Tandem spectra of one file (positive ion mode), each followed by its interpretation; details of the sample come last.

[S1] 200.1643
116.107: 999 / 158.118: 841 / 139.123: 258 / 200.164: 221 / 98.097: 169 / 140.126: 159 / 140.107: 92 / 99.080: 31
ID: Likely formula C11H21NO2 ([M+H]+, ion C11H22NO2+). (p = 0.74). Retention 34.4 min.
Annotated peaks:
200.164: C11H22NO2+ precursor
158.118: C8H16NO2+
140.107: C8H14NO+
116.107: C6H14NO+
98.097: C6H12N+

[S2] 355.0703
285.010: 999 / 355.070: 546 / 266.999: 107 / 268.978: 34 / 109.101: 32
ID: Reads as siloxane background ion. (p = 0.95). Retention 33.7 min.

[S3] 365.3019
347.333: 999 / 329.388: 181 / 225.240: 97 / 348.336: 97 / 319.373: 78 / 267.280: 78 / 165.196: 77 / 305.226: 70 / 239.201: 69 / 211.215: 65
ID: Tentative composition C23H41O3+. A better scan would help confirm this. Retention 34.6 min.

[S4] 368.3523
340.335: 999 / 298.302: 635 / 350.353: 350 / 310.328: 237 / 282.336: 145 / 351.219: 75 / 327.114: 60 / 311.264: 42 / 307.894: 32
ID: Tentative composition C23H46NO2+. Retention 33.9 min.

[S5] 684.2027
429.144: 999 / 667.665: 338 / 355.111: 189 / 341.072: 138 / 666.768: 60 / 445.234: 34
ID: Reads as siloxane background ion. A better scan would help confirm this. (p = 0.93). Retention 33.7 min.

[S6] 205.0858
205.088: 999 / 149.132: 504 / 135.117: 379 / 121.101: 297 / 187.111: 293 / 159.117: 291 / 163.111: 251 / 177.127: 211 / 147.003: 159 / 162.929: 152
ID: Composition C12H13O3+; not identified further. Retention 33.9 min.

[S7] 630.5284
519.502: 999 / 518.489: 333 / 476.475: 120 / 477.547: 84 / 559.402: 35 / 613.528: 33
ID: Reads as inorganic or metal-containing ion. A better scan would help confirm this. (p = 0.71). Retention 34.1 min.

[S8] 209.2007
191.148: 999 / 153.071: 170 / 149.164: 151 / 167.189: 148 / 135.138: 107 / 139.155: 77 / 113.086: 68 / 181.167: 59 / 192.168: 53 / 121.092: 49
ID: Composition C13H25N2+; not identified further. A better scan would help confirm this. Some main peaks are unassigned, so the spectrum may be mixed. Retention 34.4 min.

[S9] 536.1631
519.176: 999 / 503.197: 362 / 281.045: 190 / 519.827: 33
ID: Reads as siloxane background ion. A better scan would help confirm this. (p = 0.93). Retention 34.5 min.

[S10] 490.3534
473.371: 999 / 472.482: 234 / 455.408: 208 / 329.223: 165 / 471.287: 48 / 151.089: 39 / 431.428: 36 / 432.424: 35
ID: Tentative composition C29H48NO5+. A better scan would help confirm this. Some main peaks are unassigned, so the spectrum may be mixed. Retention 33.7 min.

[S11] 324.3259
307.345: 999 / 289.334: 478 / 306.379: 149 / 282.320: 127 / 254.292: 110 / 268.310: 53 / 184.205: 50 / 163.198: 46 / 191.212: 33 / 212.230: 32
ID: Composition C21H42NO+; not identified further. A better scan would help confirm this. Some main peaks are unassigned, so the spectrum may be mixed. Retention 34.0 min.

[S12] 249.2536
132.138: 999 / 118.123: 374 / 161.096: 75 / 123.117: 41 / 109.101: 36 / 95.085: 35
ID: Small ions: 132.138 C7H18NO+, 118.123 C6H16NO+. No confident formula. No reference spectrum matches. Retention 33.9 min.

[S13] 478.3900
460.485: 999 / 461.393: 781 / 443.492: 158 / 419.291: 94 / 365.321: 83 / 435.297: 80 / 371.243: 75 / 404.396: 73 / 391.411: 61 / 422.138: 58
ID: Tentative composition C29H52NO4+. A better scan would help confirm this. Some main peaks are unassigned, so the spectrum may be mixed. Retention 33.8 min.

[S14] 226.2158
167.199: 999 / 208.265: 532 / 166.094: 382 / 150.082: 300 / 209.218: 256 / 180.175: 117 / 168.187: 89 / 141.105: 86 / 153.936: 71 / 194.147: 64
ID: Tentative composition C14H28NO+. A better scan would help confirm this. Some main peaks are unassigned, so the spectrum may be mixed. Retention 34.2 min.

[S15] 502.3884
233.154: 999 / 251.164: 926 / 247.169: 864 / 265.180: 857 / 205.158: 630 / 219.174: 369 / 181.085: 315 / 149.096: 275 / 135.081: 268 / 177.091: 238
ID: Tentative formulas, best first: C31H52NO4+ (score 0.39, explains 100%). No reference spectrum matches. Retention 34.1 min.

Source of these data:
Organism or sample type: Homo sapiens
MS platform: LTQ Orbitrap Velos
Treatment: mock infection (control)
Material: primary lung fibroblasts
Time: 48 h
Method: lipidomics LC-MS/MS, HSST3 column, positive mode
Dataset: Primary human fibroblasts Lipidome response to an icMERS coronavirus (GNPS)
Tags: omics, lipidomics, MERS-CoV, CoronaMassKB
